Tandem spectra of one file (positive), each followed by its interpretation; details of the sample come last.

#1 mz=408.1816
• 105.0728 → 20
• 123.0769 → 19
• 124.0850 → 6
• 133.0648 → 19 "C9H9O+"
• 151.0742 → 100 "C9H11O2+"
• 152.0791 → 10
• 169.0821 → 9
• 173.9920 → 5
• 295.1625 → 8
Annotation: C17H30NO10+; most likely C17H26O10 as [M+NH4]+. No structure assigned. Class: Prenol lipids. This scan alone may not settle the call. Estimated probability 0.92. It comes off at 4.3 min.

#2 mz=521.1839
• 233.0813 → 19 "C13H13O4+"
• 239.0929 → 18 "C12H15O5+"
• 245.0826 → 20 "C14H13O4+"
• 251.0906 → 42 "C13H15O5+"
• 263.0927 → 50 "C14H15O5+"
• 275.0888 → 55 "C15H15O5+"
• 287.0891 → 44
• 305.1028 → 60
• 317.1003 → 85
• 329.1036 → 56 "C11H21O11+ loss of C11H12O3"
• 330.1056 → 26
• 335.1101 → 41
• 341.1064 → 54 "C12H21O11+ loss of C10H12O3"
• 347.1142 → 44 "C11H23O12+ loss of C11H10O2"
• 353.1241 → 100 "C17H21O8+ loss of C5H12O6"
• 354.1248 → 32
• 365.1214 → 53
• 371.1142 → 54
• 372.1143 → 17
• 383.1275 → 41
• 389.1283 → 32 "C13H25O13+ loss of C9H8O"
• 401.1216 → 43 "C21H21O8+ loss of CH12O6"
• 407.1302 → 23 "C20H23O9+ loss of C2H10O5"
• 413.1214 → 18
• 419.1337 → 63 "C21H23O9+ loss of CH10O5"
• 431.1431 → 19 "C15H27O14+ loss of C7H6"
• 449.1390 → 36 "C22H25O10+ loss of H8O4"
• 467.1586 → 17 "C22H27O11+ loss of 3 H2O"
Annotation: [M+H]+ of C22H32O14; best candidate, uncertain: CCCC(=O)c1c(O)c(C2OC(CO)C(O)C(O)C2O)c(O)c(C2OC(CO)C(O)C(O)C2O)c1O. Estimated probability 0.66. It comes off at 5.4 min.
Possible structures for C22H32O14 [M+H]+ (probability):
  CCCC(=O)c1c(O)c(C2OC(CO)C(O)C(O)C2O)c(O)c(C2OC(CO)C(O)C(O)C2O)c1O 0.66
  something else 0.34

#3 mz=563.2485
• 99.0559 → 3
• 135.1128 → 5
• 144.1582 → 3
• 177.0547 → 100 "C10H9O3+"
• 178.0582 → 17
• 178.1504 → 3
• 189.1264 → 4
• 195.0662 → 3
• 207.1358 → 5 "C13H19O2+"
• 321.0967 → 5 "C16H17O7+"
• 339.1070 → 23 "C16H19O8+"
• 340.1115 → 3
• 545.2423 → 4
Annotation: Composition C29H39O11+; not identified further. This scan alone may not settle the call. Estimated probability 0.94. It comes off at 8.4 min.

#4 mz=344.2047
• 119.0856 → 12 "C9H11+"
• 143.0833 → 13
• 145.1000 → 38 "C11H13+ loss of C6H17NO6"
• 147.1157 → 74 "C11H15+ loss of C6H15NO6"
• 149.0913 → 8
• 157.1028 → 20 "C12H13+ loss of C5H17NO6"
• 159.1179 → 13 "C12H15+ loss of C5H15NO6"
• 161.0917 → 11
• 163.1186 → 9
• 175.1178 → 10
• 175.1416 → 10
• 185.1333 → 100 "C14H17+ loss of C3H13NO6"
• 186.1360 → 26
• 193.1213 → 10 "C12H17O2+ loss of C5H13NO4"
• 201.1292 → 9 "C14H17O+ loss of C3H13NO5"
• 203.1433 → 40 "C14H19O+ loss of C3H11NO5"
• 205.1214 → 15
• 213.1289 → 21 "C15H17O+ loss of C2H13NO5"
• 221.1490 → 10
• 223.1308 → 43 "C13H19O3+ loss of C4H11NO3"
• 231.1388 → 28 "C15H19O2+ loss of C2H11NO4"
• 232.1449 → 8
• 245.1471 → 13
• 245.1905 → 8
• 263.1644 → 57 "C16H23O3+ loss of CH7NO3"
• 264.1706 → 11
• 291.1666 → 16
• 309.1724 → 15 "C17H25O5+ loss of H2O + NH3"
Annotation: Tentative composition C17H30NO6+. Estimated probability 0.52. It comes off at 9.9 min.

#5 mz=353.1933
• 71.0497 → 28 "C4H7O+"
• 91.0579 → 6
• 105.0682 → 8 "C8H9+"
• 131.0825 → 10
• 143.0868 → 21 "C11H11+"
• 145.0660 → 9 "C10H9O+"
• 145.1056 → 12
• 157.0966 → 6
• 159.1133 → 10
• 161.0944 → 17 "C11H13O+ loss of C8H16O5"
• 163.1138 → 8
• 173.1323 → 18 "C13H17+ loss of C6H12O6"
• 183.1156 → 20 "C14H15+ loss of C5H14O6"
• 185.1369 → 10
• 187.1103 → 25 "C13H15O+ loss of C6H14O5"
• 188.1188 → 7
• 189.0880 → 17
• 191.1427 → 16 "C13H19O+ loss of C6H10O5"
• 201.1278 → 51 "C14H17O+ loss of C5H12O5"
• 202.1306 → 9
• 203.1510 → 7
• 219.1384 → 53 "C14H19O2+ loss of C5H10O4"
• 220.1407 → 9
• 229.1219 → 100
• 230.1265 → 20
• 247.1343 → 41 "C15H19O3+ loss of C4H10O3"
• 248.1353 → 7
• 265.1447 → 8 "C15H21O4+ loss of C4H8O2"
Annotation: C19H29O6+; most likely C19H28O6 as [M+H]+. No structure assigned. Estimated probability 0.75. It comes off at 10.6 min.

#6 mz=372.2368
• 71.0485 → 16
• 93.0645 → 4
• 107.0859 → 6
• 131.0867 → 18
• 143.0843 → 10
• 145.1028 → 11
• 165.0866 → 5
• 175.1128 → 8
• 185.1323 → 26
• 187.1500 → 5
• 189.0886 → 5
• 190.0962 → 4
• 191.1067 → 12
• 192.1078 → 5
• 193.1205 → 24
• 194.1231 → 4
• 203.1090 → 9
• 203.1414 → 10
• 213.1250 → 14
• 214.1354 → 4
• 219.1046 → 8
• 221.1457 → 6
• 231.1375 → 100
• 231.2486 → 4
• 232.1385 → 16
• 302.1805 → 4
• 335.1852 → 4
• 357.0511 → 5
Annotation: Tentative composition C19H34NO6+. This scan alone may not settle the call. Much of the strong signal is not assigned to this ion. It comes off at 11.0 min.

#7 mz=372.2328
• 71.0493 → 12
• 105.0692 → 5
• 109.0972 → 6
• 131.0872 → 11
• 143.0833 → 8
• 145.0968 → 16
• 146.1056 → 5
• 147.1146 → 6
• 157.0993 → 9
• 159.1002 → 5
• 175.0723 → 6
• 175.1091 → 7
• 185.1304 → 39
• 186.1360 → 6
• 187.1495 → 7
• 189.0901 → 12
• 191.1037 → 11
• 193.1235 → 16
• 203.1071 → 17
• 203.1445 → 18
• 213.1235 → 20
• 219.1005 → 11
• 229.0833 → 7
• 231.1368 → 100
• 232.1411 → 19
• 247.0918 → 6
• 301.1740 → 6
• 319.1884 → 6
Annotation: Tentative composition C19H34NO6+. This scan alone may not settle the call. Much of the strong signal is not assigned to this ion. It comes off at 11.0 min.

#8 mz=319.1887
• 71.0496 → 6 "C4H7O+"
• 105.0714 → 9 "C8H9+"
• 107.0890 → 9
• 119.0851 → 8 "C9H11+"
• 121.1011 → 7 "C9H13+ loss of C10H14O4"
• 128.0653 → 6
• 131.0860 → 31 "C10H11+ loss of C9H16O4"
• 133.1029 → 6 "C10H13+ loss of C9H14O4"
• 137.0575 → 6
• 143.0865 → 36 "C11H11+ loss of C8H16O4"
• 144.0877 → 8
• 145.1007 → 23 "C11H13+ loss of C8H14O4"
• 146.1044 → 7
• 157.1026 → 33 "C12H13+ loss of C7H14O4"
• 159.1143 → 12
• 171.1006 → 6 "C9H15O3+ loss of C10H12O"
• 175.1111 → 11 "C12H15O+ loss of C7H12O3"
• 185.1323 → 72 "C14H17+ loss of C5H10O4"
• 186.1351 → 14
• 187.1438 → 14
• 189.0887 → 20 "C12H13O2+ loss of C7H14O2"
• 203.1115 → 10
• 203.1391 → 23
• 204.1485 → 8
• 213.1263 → 49 "C15H17O+ loss of C4H10O3"
• 214.1265 → 9
• 231.1351 → 100 "C15H19O2+ loss of C4H8O2"
• 232.1470 → 15
Annotation: C19H27O4+; most likely C19H26O4 as [M+H]+. No structure assigned. Estimated probability 0.79. It comes off at 11.0 min.

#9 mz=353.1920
• 71.0490 → 19 "C4H7O+"
• 105.0696 → 7 "C8H9+"
• 129.0659 → 10
• 131.0865 → 15 "C10H11+"
• 133.1060 → 8
• 143.0832 → 26
• 145.0629 → 7 "C10H9O+"
• 145.0995 → 9 "C11H13+"
• 157.0994 → 12 "C12H13+ loss of C7H16O6"
• 159.1160 → 14 "C12H15+ loss of C7H14O6"
• 161.0949 → 8 "C11H13O+ loss of C8H16O5"
• 169.0592 → 9
• 173.1320 → 14 "C13H17+ loss of C6H12O6"
• 177.0897 → 7 "C11H13O2+ loss of C8H16O4"
• 183.1177 → 15 "C14H15+ loss of C5H14O6"
• 185.1289 → 7
• 187.0757 → 7 "C12H11O2+ loss of C7H18O4"
• 187.1114 → 28 "C13H15O+ loss of C6H14O5"
• 189.0875 → 7
• 201.1273 → 38 "C14H17O+ loss of C5H12O5"
• 202.1279 → 10
• 211.1104 → 28
• 229.1223 → 100
• 230.1239 → 20
• 231.1349 → 7
• 247.1312 → 95 "C15H19O3+ loss of C4H10O3"
• 248.1343 → 17
• 317.1696 → 9
Annotation: C19H29O6+; most likely C19H28O6 as [M+H]+. No structure assigned. Estimated probability 0.76. It comes off at 11.3 min.

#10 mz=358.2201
• 71.0478 → 29 "C4H7O+"
• 81.0679 → 7 "C6H9+"
• 93.0736 → 6
• 119.0854 → 6 "C9H11+"
• 147.0793 → 6 "C10H11O+"
• 147.1123 → 5
• 151.1100 → 34 "C10H15O+"
• 152.1121 → 4
• 157.0994 → 9 "C12H13+"
• 161.1301 → 4
• 175.1142 → 8
• 177.0928 → 6 "C11H13O2+ loss of C7H19NO4"
• 187.1138 → 5
• 189.1288 → 39 "C13H17O+ loss of C5H15NO5"
• 190.1297 → 5
• 205.1219 → 14
• 207.1353 → 42 "C13H19O2+ loss of C5H13NO4"
• 208.1387 → 4
• 217.1235 → 26
• 218.1182 → 6
• 223.1305 → 6 "C13H19O3+ loss of C5H13NO3"
• 235.1328 → 100
• 236.1362 → 15
• 251.1279 → 4
• 253.1452 → 22 "C14H21O4+ loss of C4H11NO2"
• 323.1852 → 22 "C18H27O5+ loss of H2O + NH3"
• 324.1878 → 11
• 342.0302 → 6
Annotation: Tentative composition C18H32NO6+. This scan alone may not settle the call. Estimated probability 0.79. It comes off at 11.4 min.

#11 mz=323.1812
• 71.0494 → 48 "C4H7O+"
• 81.0705 → 16 "C6H9+"
• 93.0697 → 10 "C7H9+"
• 105.0685 → 13 "C8H9+"
• 107.0852 → 12 "C8H11+"
• 119.0874 → 8
• 131.0841 → 19 "C10H11+ loss of C8H16O5"
• 133.0980 → 19
• 145.1012 → 13 "C11H13+ loss of C7H14O5"
• 147.0799 → 13 "C10H11O+ loss of C8H16O4"
• 147.1143 → 21
• 149.0983 → 8
• 151.1092 → 59
• 157.0998 → 17 "C12H13+ loss of C6H14O5"
• 161.0972 → 8 "C11H13O+ loss of C7H14O4"
• 161.1281 → 14
• 163.1095 → 10
• 171.1147 → 17 "C13H15+ loss of C5H12O5"
• 175.1113 → 44 "C12H15O+ loss of C6H12O4"
• 177.0877 → 10
• 189.1248 → 42
• 193.1245 → 8
• 199.1102 → 11
• 205.1207 → 12 "C13H17O2+ loss of C5H10O3"
• 207.1368 → 26 "C13H19O2+ loss of C5H8O3"
• 217.1242 → 22 "C14H17O2+ loss of C4H10O3"
• 235.1316 → 100 "C14H19O3+ loss of C4H8O2"
• 236.1325 → 19
Annotation: Tentative composition C18H27O5+. This ion alone may not settle the call. Estimated probability 0.66. It comes off at 11.5 min.

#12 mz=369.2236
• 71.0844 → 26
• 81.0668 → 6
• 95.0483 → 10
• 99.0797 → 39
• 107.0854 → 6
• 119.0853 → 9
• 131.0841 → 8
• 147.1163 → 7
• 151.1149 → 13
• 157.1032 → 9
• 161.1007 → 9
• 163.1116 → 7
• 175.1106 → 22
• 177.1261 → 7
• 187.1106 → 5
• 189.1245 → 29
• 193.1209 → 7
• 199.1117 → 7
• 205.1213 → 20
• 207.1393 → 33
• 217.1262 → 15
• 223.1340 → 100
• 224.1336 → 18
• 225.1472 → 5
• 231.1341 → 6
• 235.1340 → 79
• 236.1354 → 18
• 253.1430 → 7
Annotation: Tentative composition C18H34NaO6+. This spectrum alone may not be enough to confirm it. Much of the strong signal is not assigned to this ion. It comes off at 12.9 min.

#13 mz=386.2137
• 133.0966 → 10
• 143.0837 → 10 "C11H11+"
• 145.1015 → 14 "C11H13+"
• 147.1153 → 38 "C11H15+"
• 157.0996 → 14 "C12H13+"
• 171.1160 → 12 "C13H15+"
• 175.1097 → 23 "C12H15O+"
• 185.1320 → 51 "C14H17+"
• 189.1282 → 13 "C13H17O+ loss of C6H15NO6"
• 201.1286 → 10 "C14H17O+ loss of C5H15NO6"
• 203.1421 → 32 "C14H19O+ loss of C5H13NO6"
• 204.1472 → 10
• 205.1205 → 13 "C13H17O2+ loss of C6H15NO5"
• 213.1272 → 42
• 214.1310 → 17
• 219.1354 → 12 "C14H19O2+ loss of C5H13NO5"
• 221.1537 → 16 "C14H21O2+ loss of C5H11NO5"
• 231.1374 → 67
• 232.1369 → 12
• 235.1311 → 8 "C14H19O3+ loss of C5H13NO4"
• 249.1475 → 63 "C15H21O3+ loss of C4H11NO4"
• 250.1504 → 14
• 263.1657 → 14 "C16H23O3+ loss of C3H9NO4"
• 273.1463 → 18 "C17H21O3+ loss of C2H11NO4"
• 291.1588 → 100 "C17H23O4+ loss of C2H9NO3"
• 292.1618 → 30
• 309.1664 → 12 "C17H25O5+ loss of C2H7NO2"
• 351.1783 → 32 "C19H27O6+ loss of H2O + NH3"
Annotation: C19H32NO7+; most likely C19H28O7 as [M+NH4]+. No structure assigned. Estimated probability 0.77. It comes off at 13.1 min.

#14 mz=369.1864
• 95.0481 → 17 "C6H7O+"
• 105.0730 → 14
• 119.0836 → 18 "C9H11+"
• 133.1013 → 15 "C10H13+"
• 145.1022 → 27 "C11H13+"
• 147.1156 → 55 "C11H15+"
• 151.1090 → 15
• 157.1001 → 38 "C12H13+"
• 161.0917 → 15
• 173.0977 → 20 "C12H13O+ loss of C7H16O6"
• 175.1111 → 44 "C12H15O+ loss of C7H14O6"
• 185.1301 → 72
• 186.1353 → 16
• 189.1279 → 23 "C13H17O+ loss of C6H12O6"
• 195.1151 → 18 "C15H15+ loss of C4H14O7"
• 201.1253 → 31 "C14H17O+ loss of C5H12O6"
• 203.1440 → 40 "C14H19O+ loss of C5H10O6"
• 213.1288 → 58
• 219.1360 → 15 "C14H19O2+ loss of C5H10O5"
• 231.1365 → 100 "C15H19O2+ loss of C4H10O5"
• 249.1460 → 74 "C15H21O3+ loss of C4H8O4"
• 250.1504 → 22
• 261.1438 → 19
• 263.1629 → 15 "C16H23O3+ loss of C3H6O4"
• 273.1464 → 17 "C17H21O3+ loss of C2H8O4"
• 291.1596 → 94 "C17H23O4+ loss of C2H6O3"
• 292.1640 → 15
• 351.1753 → 16
Annotation: Tentative composition C19H29O7+. This ion alone may not settle the call. Estimated probability 0.57. It comes off at 13.1 min.

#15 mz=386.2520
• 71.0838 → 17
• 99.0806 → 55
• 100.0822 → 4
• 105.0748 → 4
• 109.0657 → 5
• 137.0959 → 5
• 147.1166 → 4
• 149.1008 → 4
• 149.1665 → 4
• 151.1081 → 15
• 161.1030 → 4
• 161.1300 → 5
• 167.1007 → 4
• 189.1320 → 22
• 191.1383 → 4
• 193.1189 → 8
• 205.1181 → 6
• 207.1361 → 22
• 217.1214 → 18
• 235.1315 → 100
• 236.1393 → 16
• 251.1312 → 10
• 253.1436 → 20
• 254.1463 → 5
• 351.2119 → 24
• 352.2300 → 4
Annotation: Tentative composition C20H36NO6+. Much of the strong signal is not assigned to this ion. It comes off at 14.0 min.

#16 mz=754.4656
• 338.2256 → 6
• 351.2193 → 100
• 352.2154 → 27 "C19H30NO5+"
• 353.2246 → 5
• 354.2298 → 6 "C19H32NO5+"
• 369.2275 → 42 "C20H33O6+"
• 370.2364 → 8 "C23H32NO3+"
• 370.2884 → 8
• 386.2512 → 34
• 387.2547 → 7
Annotation: Tentative composition C40H68NO12+. Estimated probability 0.43. It comes off at 14.0 min.

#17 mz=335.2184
• 71.0849 → 37 "C5H11+"
• 93.0679 → 19 "C7H9+"
• 95.0838 → 21 "C7H11+"
• 99.0793 → 72 "C6H11O+"
• 105.0690 → 23 "C8H9+"
• 117.0673 → 16
• 131.0863 → 29 "C10H11+"
• 133.1019 → 25 "C10H13+"
• 143.0863 → 36 "C11H11+ loss of C9H20O4"
• 145.0643 → 18 "C10H9O+ loss of C10H22O3"
• 145.0995 → 46 "C11H13+ loss of C9H18O4"
• 149.0954 → 17 "C10H13O+ loss of C10H18O3"
• 157.1010 → 29 "C12H13+ loss of C8H18O4"
• 159.0801 → 53 "C11H11O+ loss of C9H20O3"
• 159.1166 → 45 "C12H15+ loss of C8H16O4"
• 161.0959 → 80 "C11H13O+ loss of C9H18O3"
• 163.0744 → 26 "C10H11O2+ loss of C10H20O2"
• 163.1124 → 100 "C11H15O+ loss of C9H16O3"
• 173.0964 → 18 "C12H13O+ loss of C8H18O3"
• 173.1333 → 27 "C13H17+ loss of C7H14O4"
• 177.0891 → 19 "C11H13O2+ loss of C9H18O2"
• 183.1165 → 18 "C14H15+ loss of C6H16O4"
• 185.1317 → 35 "C14H17+ loss of C6H14O4"
• 191.1420 → 16 "C13H19O+ loss of C7H12O3"
• 201.1284 → 67 "C14H17O+ loss of C6H14O3"
• 213.1244 → 54
• 219.1383 → 82 "C14H19O2+ loss of C6H12O2"
• 231.1433 → 22
Annotation: Tentative composition C20H31O4+. Estimated probability 0.59. It comes off at 14.1 min.

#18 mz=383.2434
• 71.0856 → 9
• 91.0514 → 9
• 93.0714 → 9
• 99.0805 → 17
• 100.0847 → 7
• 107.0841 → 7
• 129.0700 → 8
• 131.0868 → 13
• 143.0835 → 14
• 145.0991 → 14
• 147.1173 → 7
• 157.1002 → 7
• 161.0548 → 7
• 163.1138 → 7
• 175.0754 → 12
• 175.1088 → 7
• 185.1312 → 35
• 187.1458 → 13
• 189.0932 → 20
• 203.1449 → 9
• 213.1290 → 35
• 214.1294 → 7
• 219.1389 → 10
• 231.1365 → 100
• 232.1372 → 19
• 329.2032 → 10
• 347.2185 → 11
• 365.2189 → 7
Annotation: Tentative composition C21H35O6+. Much of the strong signal is not assigned to this ion. It comes off at 14.7 min.

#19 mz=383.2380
• 64.0707 → 6
• 93.0697 → 15 "C7H9+"
• 99.0805 → 13 "C6H11O+"
• 105.0665 → 10 "C3H9N2O2+"
• 107.0852 → 9 "C8H11+"
• 109.1004 → 8 "C8H13+"
• 119.0840 → 8 "C9H11+"
• 131.0843 → 17 "C10H11+"
• 135.1154 → 13 "C10H15+"
• 139.0814 → 8
• 143.0844 → 16 "C11H11+"
• 145.1012 → 21 "C11H13+"
• 147.1238 → 8 "C5H15N4O+"
• 163.0663 → 8
• 163.1069 → 7 "C6H15N2O3+"
• 165.1205 → 7
• 173.0959 → 7 "C12H13O+"
• 175.0753 → 14 "C11H11O2+"
• 185.1324 → 36
• 189.0937 → 10
• 199.1536 → 7 "C9H19N4O+ loss of C8H12N2O3"
• 203.1407 → 20
• 213.1281 → 52
• 214.1302 → 15
• 231.1377 → 100
• 232.1391 → 25
• 329.2129 → 13
• 347.2205 → 19 "C17H27N6O2+ loss of 2 H2O"
Annotation: Tentative composition C17H31N6O4+. This spectrum alone may not be enough to confirm it. Estimated probability 0.62. It comes off at 14.8 min.

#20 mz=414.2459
• 71.0484 → 12 "C4H7O+"
• 143.0870 → 9 "C11H11+"
• 145.1030 → 13
• 147.1174 → 25 "C11H15+"
• 151.1082 → 10
• 157.0972 → 13
• 159.1139 → 8
• 173.0920 → 8
• 175.1111 → 38 "C12H15O+"
• 185.1311 → 49 "C14H17+"
• 189.1232 → 10
• 195.1138 → 9
• 201.1264 → 24 "C14H17O+"
• 203.1411 → 39 "C14H19O+"
• 204.1480 → 9
• 213.1276 → 27 "C15H17O+"
• 214.1308 → 9
• 231.1380 → 50
• 232.1365 → 14
• 249.1477 → 73 "C15H21O3+ loss of C6H15NO4"
• 250.1546 → 13
• 261.1480 → 11
• 263.1638 → 25 "C16H23O3+ loss of C5H13NO4"
• 273.1438 → 16
• 291.1602 → 100
• 292.1610 → 12
• 309.1671 → 18 "C17H25O5+ loss of C4H11NO2"
• 379.2042 → 23
Annotation: C21H36NO7+; most likely C21H32O7 as [M+NH4]+. No structure assigned. Estimated probability 0.78. It comes off at 15.8 min.

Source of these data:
Sample origin: Eremophila pungens
MS platform: micrOTOF-Q II
Material: leaf extract
Setting: eremean
Phylogenetic clade: h12
Study: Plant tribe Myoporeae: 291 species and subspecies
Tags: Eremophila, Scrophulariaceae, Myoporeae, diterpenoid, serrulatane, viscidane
